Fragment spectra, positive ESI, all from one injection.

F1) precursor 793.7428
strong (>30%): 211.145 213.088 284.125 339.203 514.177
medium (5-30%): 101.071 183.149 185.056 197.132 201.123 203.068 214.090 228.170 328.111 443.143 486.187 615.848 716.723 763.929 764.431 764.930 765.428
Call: Small ions: 101.071 C4H9N2O+. Formula: undetermined. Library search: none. It comes off at 245 s.

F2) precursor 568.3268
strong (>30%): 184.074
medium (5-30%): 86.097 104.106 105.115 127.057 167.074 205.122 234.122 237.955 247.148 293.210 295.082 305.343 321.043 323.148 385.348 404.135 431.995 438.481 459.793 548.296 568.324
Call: Small ions: 105.115 C3H13N4+, 104.106 C5H14NO+, 86.097 C5H12N+. Formula: undetermined. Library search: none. It comes off at 255 s.

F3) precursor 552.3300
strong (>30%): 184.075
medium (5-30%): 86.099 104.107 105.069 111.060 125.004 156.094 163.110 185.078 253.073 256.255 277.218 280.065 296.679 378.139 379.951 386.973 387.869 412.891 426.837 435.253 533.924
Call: Ion formula probably C26H51NO9P+. (p = 0.55). It comes off at 287 s.

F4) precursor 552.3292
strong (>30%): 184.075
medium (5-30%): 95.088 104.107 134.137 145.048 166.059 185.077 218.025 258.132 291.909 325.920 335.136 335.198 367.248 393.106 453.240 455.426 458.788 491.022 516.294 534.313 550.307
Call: Neutral losses: H2O to 534.313. Ion formula probably C26H51NO9P+. (p = 0.60). It comes off at 298 s.

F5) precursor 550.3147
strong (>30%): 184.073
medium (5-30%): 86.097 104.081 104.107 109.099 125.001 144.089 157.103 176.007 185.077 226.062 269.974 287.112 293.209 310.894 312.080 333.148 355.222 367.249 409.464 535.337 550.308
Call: Likely formula C26H48NO9P ([M+H]+, ion C26H49NO9P+). A better scan would help confirm this. (p = 0.77). It comes off at 299 s.

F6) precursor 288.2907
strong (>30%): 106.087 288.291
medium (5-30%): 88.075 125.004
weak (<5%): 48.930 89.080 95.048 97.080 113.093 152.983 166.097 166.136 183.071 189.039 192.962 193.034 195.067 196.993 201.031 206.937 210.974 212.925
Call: Ion formula probably C17H38NO2+. It comes off at 319 s.

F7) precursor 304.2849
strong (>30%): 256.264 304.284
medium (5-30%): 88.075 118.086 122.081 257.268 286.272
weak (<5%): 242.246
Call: [M+H]+ of C17H37NO3; a weak lead is N,N-bis(2-hydroxyethyl)tridecan-1-amine oxide, CCCCCCCCCCCCC[N+]([O-])(CCO)CCO or something close to it. (p = 0.64). It comes off at 340 s.
Candidates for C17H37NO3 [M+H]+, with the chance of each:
- 0.64 N,N-bis(2-hydroxyethyl)tridecan-1-amine oxide, CCCCCCCCCCCCC[N+]([O-])(CCO)CCO
- 0.36 something else

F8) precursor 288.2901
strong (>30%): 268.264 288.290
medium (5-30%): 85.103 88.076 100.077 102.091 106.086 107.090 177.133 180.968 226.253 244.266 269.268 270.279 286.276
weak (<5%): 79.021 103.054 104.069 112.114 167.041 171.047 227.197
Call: Neutral losses: H2O to 270.279. Ion formula C17H38NO2+; adduct and structure open. It comes off at 343 s.

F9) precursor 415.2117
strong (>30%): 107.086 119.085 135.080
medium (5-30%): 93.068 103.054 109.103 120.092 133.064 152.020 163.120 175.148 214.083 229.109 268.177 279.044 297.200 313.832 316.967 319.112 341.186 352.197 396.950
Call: Likely formula C22H32O6 ([M+Na]+, ion C22H32NaO6+). (p = 0.80). It comes off at 347 s.
Candidates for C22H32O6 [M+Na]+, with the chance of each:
- 0.45 CC(=O)OCC(=CC(=O)O)CCC1C(C=O)=CC(O)C2C(C)(C)CCCC12C
- 0.55 something else

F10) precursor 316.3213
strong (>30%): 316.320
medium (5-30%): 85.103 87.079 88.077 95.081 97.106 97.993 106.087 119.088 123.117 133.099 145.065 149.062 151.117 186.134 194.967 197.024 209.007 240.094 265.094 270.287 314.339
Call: Ion formula probably C19H42NO2+. A better scan would help confirm this. It comes off at 357 s.

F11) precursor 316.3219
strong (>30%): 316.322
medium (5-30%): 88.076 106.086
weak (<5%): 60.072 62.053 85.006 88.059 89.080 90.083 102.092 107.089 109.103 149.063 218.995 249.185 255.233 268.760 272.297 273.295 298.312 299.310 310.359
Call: Neutral losses: H2O to 298.312. Likely formula C19H41NO2 ([M+H]+, ion C19H42NO2+). (p = 0.77). It comes off at 366 s.
Candidates, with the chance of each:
- 0.15 2-[2-hydroxyethyl(pentadecyl)amino]ethanol, CCCCCCCCCCCCCCCN(CCO)CCO as [M+H]+
- 0.14 FA 19:0, CCCCCCCCCCCCCCCCCCC(=O)O as [M+NH4]+
- 0.03 Methyl stearate, CCCCCCCCCCCCCCCCCC(=O)OC as [M+NH4]+
- 0.68 something else

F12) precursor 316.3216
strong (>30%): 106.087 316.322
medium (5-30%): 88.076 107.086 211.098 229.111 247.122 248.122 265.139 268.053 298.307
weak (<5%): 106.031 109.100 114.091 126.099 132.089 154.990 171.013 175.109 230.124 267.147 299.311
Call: Ion formula probably C19H42NO2+. A better scan would help confirm this. It comes off at 368 s.

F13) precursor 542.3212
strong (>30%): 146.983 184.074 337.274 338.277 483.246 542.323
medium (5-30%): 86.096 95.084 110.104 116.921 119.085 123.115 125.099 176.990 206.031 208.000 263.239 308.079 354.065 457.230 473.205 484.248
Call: Neutral losses: C3H9N to 483.246. A weak lead: LPC 18:2, C26H50NO7P, [M+Na]+. (p = 0.58). It comes off at 375 s.

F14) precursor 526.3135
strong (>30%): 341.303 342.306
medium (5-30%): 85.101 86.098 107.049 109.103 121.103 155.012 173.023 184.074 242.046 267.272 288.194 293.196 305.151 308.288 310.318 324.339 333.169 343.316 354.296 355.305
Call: Probably LPS 18:0, C24H48NO9P, as [M+H]+. (p = 0.74). It comes off at 424 s.

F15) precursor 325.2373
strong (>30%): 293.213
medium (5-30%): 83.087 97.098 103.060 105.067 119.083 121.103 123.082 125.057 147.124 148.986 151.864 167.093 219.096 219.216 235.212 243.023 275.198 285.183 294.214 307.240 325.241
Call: Neutral losses: CH4O to 293.213. Ion formula probably C17H34NaO4+. Another ion of the same compound would help confirm this. Much of the strong signal is not assigned to this ion. It comes off at 433 s.

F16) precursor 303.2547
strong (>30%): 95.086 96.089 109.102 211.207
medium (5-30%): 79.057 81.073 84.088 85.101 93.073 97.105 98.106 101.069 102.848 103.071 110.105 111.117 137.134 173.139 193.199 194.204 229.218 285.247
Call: Ion formula probably C17H35O4+. (p = 0.87). It comes off at 435 s.

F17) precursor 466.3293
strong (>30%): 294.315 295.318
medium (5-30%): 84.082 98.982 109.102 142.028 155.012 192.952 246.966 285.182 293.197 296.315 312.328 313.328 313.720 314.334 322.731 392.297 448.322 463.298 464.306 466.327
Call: Probably LPE O-18:1, C23H48NO6P, as [M+H]+. (p = 0.74). It comes off at 437 s.

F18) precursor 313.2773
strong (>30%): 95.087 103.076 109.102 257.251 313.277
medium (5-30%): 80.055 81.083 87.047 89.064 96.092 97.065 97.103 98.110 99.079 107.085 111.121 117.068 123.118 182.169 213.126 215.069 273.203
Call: Ion formula probably C19H37O3+. A better scan would help confirm this. It comes off at 471 s.

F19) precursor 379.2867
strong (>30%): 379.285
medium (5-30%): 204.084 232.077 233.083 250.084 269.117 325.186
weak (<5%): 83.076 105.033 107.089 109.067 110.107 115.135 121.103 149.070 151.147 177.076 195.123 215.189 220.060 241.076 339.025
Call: Ion formula C21H40NaO4+; adduct and structure open. Another ion of the same compound would help confirm this. It comes off at 485 s.

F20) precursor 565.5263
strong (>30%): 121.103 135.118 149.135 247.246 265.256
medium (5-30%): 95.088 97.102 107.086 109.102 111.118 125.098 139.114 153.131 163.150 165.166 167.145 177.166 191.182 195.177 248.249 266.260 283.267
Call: Small ions: 135.118 C10H15+, 125.098 C8H13O+, 111.118 C8H15+, 109.102 C8H13+, 107.086 C8H11+, 97.102 C7H13+. Formula: undetermined. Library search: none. It comes off at 510 s.

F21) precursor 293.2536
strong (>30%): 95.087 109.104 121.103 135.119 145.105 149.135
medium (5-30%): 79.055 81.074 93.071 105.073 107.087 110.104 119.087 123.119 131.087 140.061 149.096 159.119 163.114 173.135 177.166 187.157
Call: Small ions: 93.071 C7H9+, 79.055 C6H7+. Formula: undetermined. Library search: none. It comes off at 520 s.

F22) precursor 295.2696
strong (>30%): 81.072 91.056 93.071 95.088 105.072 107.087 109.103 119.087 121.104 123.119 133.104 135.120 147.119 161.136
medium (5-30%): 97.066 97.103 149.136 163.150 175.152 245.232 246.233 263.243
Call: Neutral losses: CH4O to 263.243. Small ions: 93.071 C7H9+. Formula: undetermined. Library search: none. It comes off at 541 s.

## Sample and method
Sample origin: Homo sapiens
Acquired on: maXis
Sample metadata: method: C18 RP-UHPLC, positive mode, maXis Impact; extract: 50% methanol; material: breast milk
Study: Breast Milk metabolomics - Solvent Screen - take 2
Keywords: human samples, breast milk
Accession: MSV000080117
